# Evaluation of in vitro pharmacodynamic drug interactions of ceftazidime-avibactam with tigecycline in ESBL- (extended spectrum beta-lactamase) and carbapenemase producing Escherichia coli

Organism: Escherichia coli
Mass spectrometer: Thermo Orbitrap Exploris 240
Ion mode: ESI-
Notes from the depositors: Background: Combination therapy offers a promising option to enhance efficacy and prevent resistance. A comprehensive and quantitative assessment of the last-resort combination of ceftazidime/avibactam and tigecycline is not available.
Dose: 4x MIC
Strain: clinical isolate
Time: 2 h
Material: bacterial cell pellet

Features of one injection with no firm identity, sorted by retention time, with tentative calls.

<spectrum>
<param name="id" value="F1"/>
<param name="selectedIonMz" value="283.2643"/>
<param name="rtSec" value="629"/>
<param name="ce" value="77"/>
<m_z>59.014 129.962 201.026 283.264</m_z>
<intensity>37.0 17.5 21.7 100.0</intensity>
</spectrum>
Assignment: Ion C18H35O2-, likely [M-H]- of C18H36O2; structure open. The spectrum may be mixed.

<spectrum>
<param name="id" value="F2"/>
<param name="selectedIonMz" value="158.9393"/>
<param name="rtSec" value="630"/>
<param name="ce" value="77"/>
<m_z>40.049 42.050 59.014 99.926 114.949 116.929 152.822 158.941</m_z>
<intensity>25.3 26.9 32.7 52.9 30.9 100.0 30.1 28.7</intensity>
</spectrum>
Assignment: Likely inorganic or metal-containing ion.

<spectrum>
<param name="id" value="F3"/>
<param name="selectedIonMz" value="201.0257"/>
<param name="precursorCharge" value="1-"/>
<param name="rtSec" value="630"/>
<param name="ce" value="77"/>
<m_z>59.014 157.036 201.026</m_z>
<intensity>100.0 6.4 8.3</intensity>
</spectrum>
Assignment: Ranked ion formulas (unconfirmed): C5H13O4S2-, score 0.11.

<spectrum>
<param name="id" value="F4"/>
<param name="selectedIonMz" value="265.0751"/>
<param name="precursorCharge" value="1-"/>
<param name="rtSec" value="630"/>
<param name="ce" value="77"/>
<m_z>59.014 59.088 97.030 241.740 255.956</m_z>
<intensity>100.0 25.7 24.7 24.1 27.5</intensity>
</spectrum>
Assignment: Best ion formula, uncertain: C10H17O6S-. This scan alone may not settle the call.
Assigned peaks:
  59.014 C2H3O2-
  97.030 C5H5O2-

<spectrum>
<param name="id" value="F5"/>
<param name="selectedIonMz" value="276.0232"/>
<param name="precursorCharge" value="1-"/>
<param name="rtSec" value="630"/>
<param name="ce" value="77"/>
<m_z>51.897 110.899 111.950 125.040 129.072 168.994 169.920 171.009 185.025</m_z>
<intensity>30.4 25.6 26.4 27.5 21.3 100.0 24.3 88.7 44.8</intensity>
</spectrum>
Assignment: Ranked ion formulas (unconfirmed): C14H8ClFNO2-, score 0.53. If right, neutral C14H9ClFNO2, [M-H]-.

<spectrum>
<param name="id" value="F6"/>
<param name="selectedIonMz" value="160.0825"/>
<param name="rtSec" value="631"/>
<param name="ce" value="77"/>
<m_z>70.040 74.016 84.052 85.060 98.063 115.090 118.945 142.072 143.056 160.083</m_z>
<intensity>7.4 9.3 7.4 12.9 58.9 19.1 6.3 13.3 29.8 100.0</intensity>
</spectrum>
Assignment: Precursor loses NH3 to 143.056, H2O to 142.072.

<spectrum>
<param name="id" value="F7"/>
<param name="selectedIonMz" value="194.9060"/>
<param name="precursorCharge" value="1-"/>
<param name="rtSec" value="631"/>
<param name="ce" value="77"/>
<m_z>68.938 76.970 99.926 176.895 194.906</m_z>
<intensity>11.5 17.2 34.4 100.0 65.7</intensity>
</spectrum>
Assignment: Likely inorganic or metal-containing ion.

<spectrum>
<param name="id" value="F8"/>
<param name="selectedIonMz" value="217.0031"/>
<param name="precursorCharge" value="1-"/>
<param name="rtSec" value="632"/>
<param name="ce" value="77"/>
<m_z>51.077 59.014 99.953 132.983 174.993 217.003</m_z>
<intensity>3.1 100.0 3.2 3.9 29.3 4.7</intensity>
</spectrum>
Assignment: Ranked ion formulas (unconfirmed): C4H11O6P2-, score 0.42. Precursor loses C2H2O to 174.993.

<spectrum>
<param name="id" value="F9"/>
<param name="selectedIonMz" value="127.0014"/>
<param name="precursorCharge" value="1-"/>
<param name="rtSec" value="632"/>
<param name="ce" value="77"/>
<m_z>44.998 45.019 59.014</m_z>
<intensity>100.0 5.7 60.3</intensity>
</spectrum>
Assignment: Probably not a sample metabolite as such: salt cluster ion, C3H4O4Na-.

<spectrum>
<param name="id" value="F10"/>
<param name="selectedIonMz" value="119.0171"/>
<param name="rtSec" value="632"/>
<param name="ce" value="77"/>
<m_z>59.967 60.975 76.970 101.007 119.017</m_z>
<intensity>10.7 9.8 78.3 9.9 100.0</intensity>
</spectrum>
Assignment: Best ion formula, uncertain: C4H7O2S-. Class: Sulfonyls.
Assigned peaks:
  60.975 CHOS- (C3H6O lost)
  76.970 CHO2S- (C3H6 lost)
  101.007 C4H5OS- (H2O lost)
  119.017 C4H7O2S- (precursor)

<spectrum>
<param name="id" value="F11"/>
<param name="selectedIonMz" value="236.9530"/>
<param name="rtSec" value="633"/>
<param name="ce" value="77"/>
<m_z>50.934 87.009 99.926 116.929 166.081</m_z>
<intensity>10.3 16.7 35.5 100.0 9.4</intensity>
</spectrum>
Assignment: Likely inorganic or metal-containing ion. This scan alone may not settle the call.

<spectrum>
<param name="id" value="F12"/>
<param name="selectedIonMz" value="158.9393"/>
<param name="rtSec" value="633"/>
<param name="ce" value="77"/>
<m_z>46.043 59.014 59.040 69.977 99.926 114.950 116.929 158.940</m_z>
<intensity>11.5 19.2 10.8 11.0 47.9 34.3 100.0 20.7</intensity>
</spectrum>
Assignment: Likely inorganic or metal-containing ion.

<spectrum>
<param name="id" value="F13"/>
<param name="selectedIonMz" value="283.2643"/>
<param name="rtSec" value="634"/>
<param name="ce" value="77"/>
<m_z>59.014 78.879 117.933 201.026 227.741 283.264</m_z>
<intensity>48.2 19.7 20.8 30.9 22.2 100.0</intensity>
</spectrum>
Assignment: Ion C18H35O2-, likely [M-H]- of C18H36O2; structure open.

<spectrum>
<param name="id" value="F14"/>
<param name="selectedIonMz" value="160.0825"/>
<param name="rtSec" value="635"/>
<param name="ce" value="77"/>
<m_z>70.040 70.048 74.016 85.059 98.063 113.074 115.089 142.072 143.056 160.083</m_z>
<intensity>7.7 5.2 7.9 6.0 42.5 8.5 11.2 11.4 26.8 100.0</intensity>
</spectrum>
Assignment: Precursor loses NH3 to 143.056, H2O to 142.072.

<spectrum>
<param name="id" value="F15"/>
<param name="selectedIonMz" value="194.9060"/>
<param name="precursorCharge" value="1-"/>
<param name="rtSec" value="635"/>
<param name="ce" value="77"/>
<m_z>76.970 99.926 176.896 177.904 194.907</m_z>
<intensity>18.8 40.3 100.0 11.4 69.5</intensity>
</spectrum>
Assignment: Likely inorganic or metal-containing ion.
